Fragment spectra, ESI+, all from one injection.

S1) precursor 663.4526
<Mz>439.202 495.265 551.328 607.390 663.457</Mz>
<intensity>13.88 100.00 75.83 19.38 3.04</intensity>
<label>"C26H32O4P+" "C30H40O4P+" "C34H48O4P+" "C38H56O4P+ (C4H8 lost)" "C42H64O4P+ (precursor)"</label>
Likely Tris(2,4-di-tert-butylphenyl)phosphate, CC(C)(C)c1ccc(OP(=O)(Oc2ccc(C(C)(C)C)cc2C(C)(C)C)Oc2ccc(C(C)(C)C)cc2C(C)(C)C)c(C(C)(C)C)c1 (C42H63O4P, [M+H]+). Class: Organic phosphoric acids and derivatives. Estimated probability 0.80. Eluted at 5080 s.
Chance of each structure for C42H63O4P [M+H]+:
  0.80 Tris(2,4-di-tert-butylphenyl)phosphate, CC(C)(C)c1ccc(OP(=O)(Oc2ccc(C(C)(C)C)cc2C(C)(C)C)Oc2ccc(C(C)(C)C)cc2C(C)(C)C)c(C(C)(C)C)c1
  0.04 tris(3,5-ditert-butylphenyl) phosphate, CC(C)(C)c1cc(OP(=O)(Oc2cc(C(C)(C)C)cc(C(C)(C)C)c2)Oc2cc(C(C)(C)C)cc(C(C)(C)C)c2)cc(C(C)(C)C)c1
  0.16 none of these

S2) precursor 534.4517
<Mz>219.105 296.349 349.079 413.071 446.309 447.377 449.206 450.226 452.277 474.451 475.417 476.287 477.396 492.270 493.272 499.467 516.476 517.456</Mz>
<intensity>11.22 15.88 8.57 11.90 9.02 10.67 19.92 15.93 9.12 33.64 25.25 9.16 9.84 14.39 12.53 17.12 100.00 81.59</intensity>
Ion formula probably C33H60NO4+. A better scan would help confirm this. Eluted at 5082 s.

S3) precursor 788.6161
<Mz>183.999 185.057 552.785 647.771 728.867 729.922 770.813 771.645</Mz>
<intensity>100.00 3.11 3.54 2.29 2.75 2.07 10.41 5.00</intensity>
Ion formula probably C44H87NO8P+. Eluted at 5085 s.

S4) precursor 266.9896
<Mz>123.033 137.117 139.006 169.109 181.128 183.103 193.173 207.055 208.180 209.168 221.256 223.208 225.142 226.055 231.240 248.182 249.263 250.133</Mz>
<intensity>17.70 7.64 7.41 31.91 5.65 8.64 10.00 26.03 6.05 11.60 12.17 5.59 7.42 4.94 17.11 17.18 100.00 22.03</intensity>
Likely inorganic or metal-containing ion. A better scan would help confirm this. Estimated probability 0.78. Eluted at 5087 s.

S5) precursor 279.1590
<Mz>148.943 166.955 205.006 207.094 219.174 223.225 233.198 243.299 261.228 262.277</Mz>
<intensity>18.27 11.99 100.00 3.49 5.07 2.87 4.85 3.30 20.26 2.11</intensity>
Composition C16H23O4+; not identified further. A better scan would help confirm this. Some main peaks are unassigned, so the spectrum may be mixed. Eluted at 5091 s.

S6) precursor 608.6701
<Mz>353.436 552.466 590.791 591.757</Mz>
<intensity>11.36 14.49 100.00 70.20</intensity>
Ion formula probably C41H86NO+. Eluted at 5097 s.

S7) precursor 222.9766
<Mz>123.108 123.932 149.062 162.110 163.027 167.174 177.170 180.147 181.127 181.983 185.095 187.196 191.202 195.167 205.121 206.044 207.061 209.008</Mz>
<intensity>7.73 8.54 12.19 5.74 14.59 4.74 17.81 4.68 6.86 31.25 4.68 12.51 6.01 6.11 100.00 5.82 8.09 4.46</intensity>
Likely inorganic or metal-containing ion. A better scan would help confirm this. Estimated probability 0.78. Eluted at 5101 s.

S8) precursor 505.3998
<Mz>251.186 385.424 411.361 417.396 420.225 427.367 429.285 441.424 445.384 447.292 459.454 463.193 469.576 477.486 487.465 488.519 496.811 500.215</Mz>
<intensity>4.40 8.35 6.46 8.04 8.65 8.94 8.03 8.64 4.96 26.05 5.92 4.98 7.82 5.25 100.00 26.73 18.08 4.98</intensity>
Ion formula probably C30H53N2O4+. A better scan would help confirm this. Some main peaks are unassigned, so the spectrum may be mixed. Eluted at 5106 s.

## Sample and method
Source: Homo sapiens
MS platform: LTQ Orbitrap Velos
Preparation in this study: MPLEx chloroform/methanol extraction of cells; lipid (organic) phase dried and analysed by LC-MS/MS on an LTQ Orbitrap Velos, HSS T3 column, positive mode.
Time: 0 h
Treatment: icMERS-CoV infection
Method: lipidomics LC-MS/MS, positive mode, HSS T3, LTQ Orbitrap Velos
Material: primary lung fibroblasts
Title: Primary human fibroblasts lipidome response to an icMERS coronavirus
Tags: omics, lipidomics, MERS-CoV, CoronaMassKB
